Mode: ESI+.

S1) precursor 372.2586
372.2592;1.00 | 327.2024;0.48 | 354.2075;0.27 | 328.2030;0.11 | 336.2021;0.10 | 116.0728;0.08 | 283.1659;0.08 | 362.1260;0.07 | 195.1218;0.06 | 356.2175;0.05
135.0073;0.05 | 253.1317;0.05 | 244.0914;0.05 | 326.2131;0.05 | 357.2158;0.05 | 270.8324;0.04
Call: Best ion formula, uncertain: C16H38NO8+. The call may need more than this one scan. Observed at 2.3 min.

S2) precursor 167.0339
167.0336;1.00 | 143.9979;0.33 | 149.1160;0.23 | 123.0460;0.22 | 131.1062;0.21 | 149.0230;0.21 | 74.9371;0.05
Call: Best ion formula, uncertain: C8H7O4+. Observed at 2.2 min.

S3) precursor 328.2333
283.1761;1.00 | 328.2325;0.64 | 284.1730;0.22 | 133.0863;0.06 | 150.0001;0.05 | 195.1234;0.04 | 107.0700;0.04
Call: Best ion formula, uncertain: C14H34NO7+. Class: Organooxygen compounds. This scan alone may not settle the call. Estimated probability 0.87. Observed at 2.2 min.
Annotated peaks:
  107.0700 C4H11O3+
  133.0863 C6H13O3+
  195.1234 C8H19O5+
  283.1761 C12H27O7+
  284.1730 C11H26NO7+
  328.2325 precursor

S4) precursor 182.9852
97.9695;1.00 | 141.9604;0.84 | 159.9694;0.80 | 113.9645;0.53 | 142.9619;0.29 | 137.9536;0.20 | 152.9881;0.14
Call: Reads as inorganic or metal-containing ion. Estimated probability 0.80. Observed at 2.3 min.

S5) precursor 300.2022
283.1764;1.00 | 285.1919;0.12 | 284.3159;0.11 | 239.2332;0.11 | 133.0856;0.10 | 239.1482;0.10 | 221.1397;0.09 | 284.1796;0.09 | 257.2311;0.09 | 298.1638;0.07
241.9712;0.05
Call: Best ion formula, uncertain: C12H30NO7+. Another ion of the same compound would help confirm this. Estimated probability 0.78. Observed at 2.0 min.
Annotated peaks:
  133.0856 C6H13O3+
  221.1397 C10H21O5+
  239.1482 C10H23O6+
  283.1764 C12H27O7+

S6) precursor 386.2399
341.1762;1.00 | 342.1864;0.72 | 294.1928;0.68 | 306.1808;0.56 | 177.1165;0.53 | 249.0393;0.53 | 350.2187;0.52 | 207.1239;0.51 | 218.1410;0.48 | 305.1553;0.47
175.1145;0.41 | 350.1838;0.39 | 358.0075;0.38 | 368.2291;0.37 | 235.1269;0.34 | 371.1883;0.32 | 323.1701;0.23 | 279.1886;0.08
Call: Losses from the precursor: H2O to 368.2291, 2 H2O to 350.2187. Observed at 2.3 min.

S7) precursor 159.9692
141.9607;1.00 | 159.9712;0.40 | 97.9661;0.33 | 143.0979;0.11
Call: Best ion formula, uncertain: C4H2NO4S+. This scan alone may not settle the call. Estimated probability 0.80. Observed at 1.9 min.
Annotated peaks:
  141.9607 C4NO3S+
  159.9712 precursor

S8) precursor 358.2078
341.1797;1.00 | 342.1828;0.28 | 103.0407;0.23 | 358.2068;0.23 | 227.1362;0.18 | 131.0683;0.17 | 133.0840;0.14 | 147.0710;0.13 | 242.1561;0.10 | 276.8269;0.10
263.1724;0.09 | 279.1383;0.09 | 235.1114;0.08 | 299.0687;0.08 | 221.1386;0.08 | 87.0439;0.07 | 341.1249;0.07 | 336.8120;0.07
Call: Best ion formula, uncertain: C15H28N5O5+. Estimated probability 0.60. Observed at 2.3 min.
Annotated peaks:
  87.0439 C4H7O2+
  263.1724 C10H23N4O4+
  341.1797 C15H25N4O5+
  358.2068 precursor

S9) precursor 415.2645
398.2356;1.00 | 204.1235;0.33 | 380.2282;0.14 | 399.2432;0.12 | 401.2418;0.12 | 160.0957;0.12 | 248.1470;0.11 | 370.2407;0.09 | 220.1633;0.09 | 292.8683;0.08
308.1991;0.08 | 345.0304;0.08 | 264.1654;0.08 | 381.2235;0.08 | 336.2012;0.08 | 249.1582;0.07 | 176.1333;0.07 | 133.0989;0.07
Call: Best ion formula, uncertain: C17H39N2O9+. Another ion of the same compound would help confirm this. Estimated probability 0.79. Observed at 2.4 min.
Annotated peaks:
  160.0957 C7H14NO3+
  204.1235 C9H18NO4+
  336.2012 C15H30NO7+
  370.2407 C16H36NO8+
  380.2282 C17H34NO8+
  381.2235 C16H33N2O8+
  398.2356 C17H36NO9+

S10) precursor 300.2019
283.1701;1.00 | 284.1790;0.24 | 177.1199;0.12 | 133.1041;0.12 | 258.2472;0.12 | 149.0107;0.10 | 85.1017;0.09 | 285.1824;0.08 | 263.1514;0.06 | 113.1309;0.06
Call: Composition C12H30NO7+; not identified further. This scan alone may not settle the call. Some main peaks are unassigned, so the spectrum may be mixed. Observed at 2.0 min.

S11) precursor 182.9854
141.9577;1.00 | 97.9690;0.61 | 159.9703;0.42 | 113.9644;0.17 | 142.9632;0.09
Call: Reads as inorganic or metal-containing ion. Estimated probability 0.80. Observed at 2.2 min.

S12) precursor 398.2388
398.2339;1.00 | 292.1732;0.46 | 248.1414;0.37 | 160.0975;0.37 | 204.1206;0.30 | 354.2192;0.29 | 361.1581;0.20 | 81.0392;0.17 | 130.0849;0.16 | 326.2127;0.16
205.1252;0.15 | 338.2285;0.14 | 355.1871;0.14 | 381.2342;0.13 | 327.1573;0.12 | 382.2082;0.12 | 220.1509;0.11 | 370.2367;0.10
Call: C17H36NO9+; most likely C17H35NO9 as [M+H]+. No structure assigned. This scan alone may not settle the call. Estimated probability 0.87. Observed at 2.4 min.
Annotated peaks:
  130.0849 C6H12NO2+
  160.0975 C7H14NO3+
  204.1206 C9H18NO4+
  292.1732 C13H26NO6+
  382.2082 C16H32NO9+
  398.2339 precursor
Possible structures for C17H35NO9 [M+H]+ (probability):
  O=CN(CCOCCOCCOCCO)CCOCCOCCOCCO (in silico), p=0.10
  other, p=0.90

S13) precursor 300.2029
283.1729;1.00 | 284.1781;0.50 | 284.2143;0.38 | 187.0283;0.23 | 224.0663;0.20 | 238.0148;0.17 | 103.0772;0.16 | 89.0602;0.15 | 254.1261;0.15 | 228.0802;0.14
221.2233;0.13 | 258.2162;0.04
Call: Best ion formula, uncertain: C12H30NO7+. This scan alone may not settle the call. Some main peaks are unassigned, so the spectrum may be mixed. Observed at 1.9 min.

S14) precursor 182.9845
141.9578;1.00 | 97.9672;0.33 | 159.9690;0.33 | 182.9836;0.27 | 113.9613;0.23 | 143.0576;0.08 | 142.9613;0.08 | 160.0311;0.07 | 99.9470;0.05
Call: Reads as inorganic or metal-containing ion. Estimated probability 0.80. Observed at 1.5 min.

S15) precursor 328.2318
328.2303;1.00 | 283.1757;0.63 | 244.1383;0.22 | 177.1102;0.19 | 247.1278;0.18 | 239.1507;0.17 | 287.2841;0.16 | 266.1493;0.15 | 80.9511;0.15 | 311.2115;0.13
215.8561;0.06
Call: Best ion formula, uncertain: C14H34NO7+. This scan alone may not settle the call. Observed at 2.0 min.

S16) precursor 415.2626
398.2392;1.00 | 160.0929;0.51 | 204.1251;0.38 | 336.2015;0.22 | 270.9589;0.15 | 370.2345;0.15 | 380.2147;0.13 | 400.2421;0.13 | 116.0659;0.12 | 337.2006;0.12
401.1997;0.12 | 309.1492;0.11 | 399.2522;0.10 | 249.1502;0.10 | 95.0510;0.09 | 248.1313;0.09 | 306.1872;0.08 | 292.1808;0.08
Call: Best ion formula, uncertain: C17H39N2O9+. Another ion of the same compound would help confirm this. Estimated probability 0.84. Observed at 2.4 min.
Annotated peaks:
  306.1872 C14H28NO6+
  336.2015 C15H30NO7+
  398.2392 C17H36NO9+

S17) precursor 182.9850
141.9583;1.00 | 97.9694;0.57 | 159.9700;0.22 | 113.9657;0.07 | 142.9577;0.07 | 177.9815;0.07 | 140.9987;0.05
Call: Reads as inorganic or metal-containing ion. Estimated probability 0.80. Observed at 1.6 min.

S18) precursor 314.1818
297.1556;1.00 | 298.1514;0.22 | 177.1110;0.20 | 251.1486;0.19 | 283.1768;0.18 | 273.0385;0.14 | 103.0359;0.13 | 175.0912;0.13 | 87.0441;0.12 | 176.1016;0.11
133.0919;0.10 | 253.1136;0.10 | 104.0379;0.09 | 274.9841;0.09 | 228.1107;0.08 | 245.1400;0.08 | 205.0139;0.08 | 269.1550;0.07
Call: Composition C12H28NO8+; not identified further. This scan alone may not settle the call. Estimated probability 0.96. Observed at 2.2 min.
Annotated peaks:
  87.0441 C4H7O2+
  177.1110 C8H17O4+
  251.1486 C11H23O6+
  297.1556 C12H25O8+
  298.1514 C11H24NO8+

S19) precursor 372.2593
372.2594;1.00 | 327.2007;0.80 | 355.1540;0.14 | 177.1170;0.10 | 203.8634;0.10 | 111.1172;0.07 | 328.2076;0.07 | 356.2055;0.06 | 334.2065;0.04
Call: Losses from the precursor: C2H7N to 327.2007. By mass alone: 111.1172 C8H15+. Observed at 2.3 min.

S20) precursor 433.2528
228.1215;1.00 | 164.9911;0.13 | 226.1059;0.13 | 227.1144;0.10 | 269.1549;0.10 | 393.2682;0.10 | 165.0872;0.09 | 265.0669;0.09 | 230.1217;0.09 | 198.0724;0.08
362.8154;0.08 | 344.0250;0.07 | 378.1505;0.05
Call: Best ion formula, uncertain: C18H38N2NaO8+. Another ion of the same compound would help confirm this. Estimated probability 0.58. Observed at 2.2 min.
Annotated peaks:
  198.0724 C7H13NNaO4+
  265.0669 C6H14N2NaO8+

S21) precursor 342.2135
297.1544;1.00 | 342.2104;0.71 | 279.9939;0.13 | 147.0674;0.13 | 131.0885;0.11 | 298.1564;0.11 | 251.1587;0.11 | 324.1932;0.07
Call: Losses from the precursor: C2H7N to 297.1544. Ranked ion formulas (unconfirmed): C18H32NO3S+ 0.13. Observed at 2.2 min.

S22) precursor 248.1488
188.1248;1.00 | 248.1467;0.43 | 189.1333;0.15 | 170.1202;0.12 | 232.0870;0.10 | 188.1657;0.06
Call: Composition C11H22NO5+; not identified further. This scan alone may not settle the call. Some main peaks are unassigned, so the spectrum may be mixed. Observed at 2.4 min.

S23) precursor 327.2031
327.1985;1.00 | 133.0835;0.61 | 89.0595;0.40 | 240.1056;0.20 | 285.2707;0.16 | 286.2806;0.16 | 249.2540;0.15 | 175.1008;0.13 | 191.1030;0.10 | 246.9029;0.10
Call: Best ion formula, uncertain: C14H31O8+. This scan alone may not settle the call. Observed at 2.3 min.

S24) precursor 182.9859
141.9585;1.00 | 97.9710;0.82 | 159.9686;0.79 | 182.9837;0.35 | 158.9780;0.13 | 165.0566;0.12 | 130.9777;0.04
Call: Reads as inorganic or metal-containing ion. Estimated probability 0.80. Observed at 2.2 min.

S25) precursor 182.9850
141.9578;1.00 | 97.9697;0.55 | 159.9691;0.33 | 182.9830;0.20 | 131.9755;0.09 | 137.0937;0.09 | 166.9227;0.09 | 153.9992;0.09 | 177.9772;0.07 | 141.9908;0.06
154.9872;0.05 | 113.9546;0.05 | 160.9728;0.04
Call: Reads as inorganic or metal-containing ion. Estimated probability 0.80. Observed at 1.6 min.

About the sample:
Species: Homo sapiens
Mass spectrometer: maXis
Preparation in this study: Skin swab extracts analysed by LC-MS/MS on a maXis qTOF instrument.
Material: skin swab extract
Data set: skin swabs
MassIVE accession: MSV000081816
